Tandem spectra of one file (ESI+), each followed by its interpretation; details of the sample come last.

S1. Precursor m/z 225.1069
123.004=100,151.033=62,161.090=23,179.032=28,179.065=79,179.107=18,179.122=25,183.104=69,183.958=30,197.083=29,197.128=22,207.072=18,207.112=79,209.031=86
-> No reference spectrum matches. No formula scored well. Losses from the precursor: C2H6O to 179.065, CH2O2 + H2O to 161.090. It comes off at 703 s.

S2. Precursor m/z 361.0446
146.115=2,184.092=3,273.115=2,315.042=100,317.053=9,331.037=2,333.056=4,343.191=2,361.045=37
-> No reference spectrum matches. Candidate ion formulas, none certain: C11H15N4O6P2+ (score 0.10, explains 67%). Losses from the precursor: CH2O2 to 315.042. It comes off at 728 s.

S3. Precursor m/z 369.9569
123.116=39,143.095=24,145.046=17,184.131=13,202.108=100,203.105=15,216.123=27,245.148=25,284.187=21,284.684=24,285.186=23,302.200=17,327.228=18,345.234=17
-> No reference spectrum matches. No formula scored well. It comes off at 762 s.

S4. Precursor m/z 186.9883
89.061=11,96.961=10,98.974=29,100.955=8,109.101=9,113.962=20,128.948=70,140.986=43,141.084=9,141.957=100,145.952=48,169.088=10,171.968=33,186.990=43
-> Reads as inorganic or metal-containing ion. Estimated probability 0.80. It comes off at 760 s.

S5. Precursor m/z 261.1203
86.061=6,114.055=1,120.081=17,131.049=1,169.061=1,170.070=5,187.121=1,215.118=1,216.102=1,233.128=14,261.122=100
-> Likely cyclo(-L-Phe-D-6-Hyp), O=C1C(Cc2ccccc2)N=C(O)C2(O)CCCN12 or a close isomer (C14H16N2O3, [M+H]+). Estimated probability 0.71. It comes off at 729 s.
Candidates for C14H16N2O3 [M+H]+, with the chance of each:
cyclo(Phe-4-Hyp), O=C1C(Cc2ccccc2)N=C(O)C2CC(O)CN12 (30%)
cyclo(-L-Phe-D-6-Hyp), O=C1C(Cc2ccccc2)N=C(O)C2(O)CCCN12 (22%)
O=C1NC(Cc2ccccc2)C(=O)N2CCC(O)C12 (8%)
3S-hydroxylcyclo(S-Pro-S-Phe), O=C1NC(Cc2ccccc2)C(=O)N2C(O)CCC12 (6%)
not listed (34%)
Peaks:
261.122 C14H17N2O3+ (precursor)
233.128 C13H17N2O2+ (CO lost)
216.102 C13H14NO2+ (CH3NO lost)
215.118 C13H15N2O+ (CH2O2 lost)
131.049 C9H7O+
120.081 C8H10N+
86.061 C4H8NO+

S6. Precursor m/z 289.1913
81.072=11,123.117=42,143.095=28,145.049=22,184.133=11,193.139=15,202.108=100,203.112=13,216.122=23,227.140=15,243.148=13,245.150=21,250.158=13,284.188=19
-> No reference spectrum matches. Candidate ion formulas, none certain: C17H25N2O2+ (score 0.21, explains 42%). Losses from the precursor: C2H6O to 243.148. Low-mass fragments fit 81.072 C6H9+. It comes off at 751 s.

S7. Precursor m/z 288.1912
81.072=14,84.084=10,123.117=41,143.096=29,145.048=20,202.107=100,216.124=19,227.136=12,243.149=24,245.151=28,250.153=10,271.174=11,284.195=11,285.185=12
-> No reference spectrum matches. Candidate ion formulas, none certain: C13H26N3O4+ (score 0.21, explains 73%). Low-mass fragments fit 81.072 C6H9+. It comes off at 766 s.

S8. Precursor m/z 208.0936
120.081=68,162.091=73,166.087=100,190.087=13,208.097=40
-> Ion C11H14NO3+, likely [M+H]+ of C11H13NO3; structure open. Estimated probability 0.86. It comes off at 768 s.
Peaks:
208.097 C11H14NO3+ (precursor)
190.087 C11H12NO2+ (H2O lost)
166.087 C9H12NO2+ (C2H2O lost)
162.091 C10H12NO+ (CH2O2 lost)
120.081 C8H10N+ (C3H4O3 lost)

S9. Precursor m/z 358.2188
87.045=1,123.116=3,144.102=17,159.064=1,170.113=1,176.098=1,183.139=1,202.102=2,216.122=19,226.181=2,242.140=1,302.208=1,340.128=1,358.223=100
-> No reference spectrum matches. Candidate ion formulas, none certain: C18H32NO6+ (score 0.16, explains 81%). Low-mass fragments fit 87.045 C4H7O2+. It comes off at 752 s.

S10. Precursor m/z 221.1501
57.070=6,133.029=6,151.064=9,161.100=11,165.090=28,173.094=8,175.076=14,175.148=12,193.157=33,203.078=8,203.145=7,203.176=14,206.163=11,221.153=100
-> The ion is C12H22NaO2+. Another ion of the same compound would help confirm this. It comes off at 772 s.

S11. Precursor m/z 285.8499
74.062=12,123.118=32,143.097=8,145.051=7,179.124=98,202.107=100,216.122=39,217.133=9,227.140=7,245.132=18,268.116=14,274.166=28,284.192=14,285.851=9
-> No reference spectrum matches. No formula scored well. It comes off at 776 s.

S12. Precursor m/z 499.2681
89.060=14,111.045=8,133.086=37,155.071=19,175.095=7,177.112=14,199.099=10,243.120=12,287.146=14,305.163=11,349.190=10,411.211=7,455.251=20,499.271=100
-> Ion formula probably C22H43O12+. This scan alone may not settle the call. Estimated probability 0.64. It comes off at 749 s.
Candidates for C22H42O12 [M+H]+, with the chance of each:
OCCOCCOCCOCCOC1COC2C(OCCOCCOCCOCCO)COC12 (11%)
O=C(CCCCC(=O)OCCOCCOCCOCCO)OCCOCCOCCOCCO (9%)
not listed (80%)
Peaks:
499.271 C22H43O12+ (precursor)
455.251 C20H39O11+ (C2H4O lost)
305.163 C14H25O7+
243.120 C12H19O5+
199.099 C10H15O4+
177.112 C8H17O4+
175.095 C8H15O4+
155.071 C8H11O3+
133.086 C6H13O3+
111.045 C6H7O2+
89.060 C4H9O2+

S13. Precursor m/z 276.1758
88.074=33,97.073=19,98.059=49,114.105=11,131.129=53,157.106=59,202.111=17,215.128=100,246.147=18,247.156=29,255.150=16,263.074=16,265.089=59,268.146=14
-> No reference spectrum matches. No formula scored well. Low-mass fragments fit 131.129 C5H15N4+, 88.074 C4H10NO+. It comes off at 706 s.

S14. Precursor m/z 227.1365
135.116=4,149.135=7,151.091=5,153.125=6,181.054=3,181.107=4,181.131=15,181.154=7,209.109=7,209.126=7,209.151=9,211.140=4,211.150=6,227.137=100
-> Ion formula probably C11H19N2O3+. This scan alone may not settle the call. It comes off at 740 s.

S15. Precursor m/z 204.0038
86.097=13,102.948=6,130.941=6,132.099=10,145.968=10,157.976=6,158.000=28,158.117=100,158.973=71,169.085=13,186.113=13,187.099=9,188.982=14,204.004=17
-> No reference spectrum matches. No formula scored well. Losses from the precursor: CH2O2 to 158.000. It comes off at 703 s.

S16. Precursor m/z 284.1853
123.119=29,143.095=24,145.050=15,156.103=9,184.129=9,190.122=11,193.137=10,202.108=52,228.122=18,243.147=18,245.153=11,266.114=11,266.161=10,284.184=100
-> Ion formula probably C15H26NO4+. Estimated probability 0.81. It comes off at 756 s.
Peaks:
284.184 C15H26NO4+ (precursor)
228.122 C11H18NO4+ (C4H8 lost)
202.108 C9H16NO4+ (C6H10 lost)
190.122 C12H16NO+ (C3H10O3 lost)
156.103 C8H14NO2+
145.050 C6H9O4+

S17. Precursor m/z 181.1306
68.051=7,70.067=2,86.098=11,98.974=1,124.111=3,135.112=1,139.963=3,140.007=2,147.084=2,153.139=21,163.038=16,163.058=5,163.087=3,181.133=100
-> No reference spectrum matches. No formula scored well. Low-mass fragments fit 86.098 C5H12N+. Often a marker: 86.098 (leucine or isoleucine immonium); isomers are possible. It comes off at 717 s.

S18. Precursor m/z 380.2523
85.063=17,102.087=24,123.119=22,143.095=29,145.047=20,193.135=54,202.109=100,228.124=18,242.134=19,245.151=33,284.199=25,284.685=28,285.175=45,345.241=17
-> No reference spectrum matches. No formula scored well. Low-mass fragments fit 123.119 C9H15+. It comes off at 759 s.

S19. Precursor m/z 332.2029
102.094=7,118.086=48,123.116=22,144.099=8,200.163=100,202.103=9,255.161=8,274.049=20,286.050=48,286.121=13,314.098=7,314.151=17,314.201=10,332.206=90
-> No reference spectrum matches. No formula scored well. Losses from the precursor: C5H8O4 to 200.163. Low-mass fragments fit 118.086 C5H12NO2+. It comes off at 739 s.

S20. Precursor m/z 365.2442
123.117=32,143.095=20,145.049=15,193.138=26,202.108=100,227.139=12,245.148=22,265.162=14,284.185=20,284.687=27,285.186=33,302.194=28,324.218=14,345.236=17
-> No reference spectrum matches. Candidate ion formulas, none certain: C20H33N2O4+ (score 0.24, explains 67%). Losses from the precursor: HF to 345.236. Low-mass fragments fit 123.117 C9H15+. It comes off at 736 s.

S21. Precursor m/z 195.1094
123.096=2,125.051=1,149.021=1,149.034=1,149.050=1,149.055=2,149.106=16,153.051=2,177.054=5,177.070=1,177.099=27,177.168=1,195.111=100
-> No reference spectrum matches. Candidate ion formulas, none certain: C8H16N2NaO2+ (score 0.15, explains 43%). Losses from the precursor: H2O to 177.099. It comes off at 721 s.

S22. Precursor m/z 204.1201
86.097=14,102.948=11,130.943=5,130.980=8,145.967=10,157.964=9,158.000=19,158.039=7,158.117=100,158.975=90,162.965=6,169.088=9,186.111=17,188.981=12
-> Ion formula probably C9H18NO4+. It comes off at 701 s.

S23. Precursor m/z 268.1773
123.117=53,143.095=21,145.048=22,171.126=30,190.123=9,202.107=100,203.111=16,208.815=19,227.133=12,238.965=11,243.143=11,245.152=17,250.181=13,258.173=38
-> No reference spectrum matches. No formula scored well. It comes off at 749 s.

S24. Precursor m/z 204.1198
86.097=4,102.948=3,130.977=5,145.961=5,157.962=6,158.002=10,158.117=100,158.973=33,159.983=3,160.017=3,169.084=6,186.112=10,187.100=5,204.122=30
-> Ion formula probably C9H18NO4+. Estimated probability 0.86. It comes off at 726 s.
Peaks:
204.122 C9H18NO4+ (precursor)
186.112 C9H16NO3+ (H2O lost)
158.117 C8H16NO2+ (CH2O2 lost)

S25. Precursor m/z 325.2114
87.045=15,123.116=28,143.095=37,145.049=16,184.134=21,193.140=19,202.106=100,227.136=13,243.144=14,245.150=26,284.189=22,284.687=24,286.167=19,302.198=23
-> Ion formula probably C17H29N2O4+. Another ion of the same compound would help confirm this. Estimated probability 0.78. It comes off at 755 s.
Peaks:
245.150 C11H21N2O4+ (C6H8 lost)
202.106 C9H16NO4+
184.134 C10H18NO2+
145.049 C6H9O4+
123.116 C9H15+
87.045 C4H7O2+

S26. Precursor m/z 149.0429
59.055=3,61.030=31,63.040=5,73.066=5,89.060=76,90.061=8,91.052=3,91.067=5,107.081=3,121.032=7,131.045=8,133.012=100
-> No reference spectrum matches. No formula scored well. Low-mass fragments fit 89.060 C4H9O2+. Often a marker: 89.060 (polyethylene glycol unit); isomers are possible. It comes off at 760 s.

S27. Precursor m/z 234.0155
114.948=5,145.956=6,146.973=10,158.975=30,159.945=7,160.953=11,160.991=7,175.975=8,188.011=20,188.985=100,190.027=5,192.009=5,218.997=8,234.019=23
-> Reads as inorganic or metal-containing ion. Estimated probability 0.80. It comes off at 720 s.

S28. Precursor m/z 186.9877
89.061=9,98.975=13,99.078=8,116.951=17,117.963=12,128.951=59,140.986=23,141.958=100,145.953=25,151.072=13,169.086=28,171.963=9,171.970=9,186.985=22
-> Reads as inorganic or metal-containing ion. Estimated probability 0.80. It comes off at 706 s.

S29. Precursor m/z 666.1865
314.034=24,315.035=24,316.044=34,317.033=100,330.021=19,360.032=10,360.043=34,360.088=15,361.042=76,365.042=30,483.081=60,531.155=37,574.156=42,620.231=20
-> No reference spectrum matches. Candidate ion formulas, none certain: C26H36NO19+ (score 0.17, explains 96%). It comes off at 731 s.

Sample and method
Organism: Aspergillus sydowii
Mass spectrometer: TripleTOF 5600
Strain: EXF-12860
Method: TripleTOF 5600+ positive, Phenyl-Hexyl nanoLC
Treatment: 1 M NaCl (optimal)
Time: 4 days
Material: culture supernatant
Dataset: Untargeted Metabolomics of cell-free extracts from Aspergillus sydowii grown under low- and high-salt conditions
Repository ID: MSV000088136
